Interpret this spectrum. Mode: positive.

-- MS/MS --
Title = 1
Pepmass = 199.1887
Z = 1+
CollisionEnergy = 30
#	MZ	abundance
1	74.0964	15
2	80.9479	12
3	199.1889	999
Ion formula C12H24NO+; adduct and structure open. The selected precursor is its M+1 isotope peak. Confidence 0.97. tR 0.3 min.

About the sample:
Organism: Arabidopsis thaliana
Acquired on: Thermo Q Exactive HF hybrid Orbitrap
Method: lipidomics, CSH C18, positive mode
Material: plant tissue
Title: Arabidopsis Nit1 knockout metabolomics
Accession: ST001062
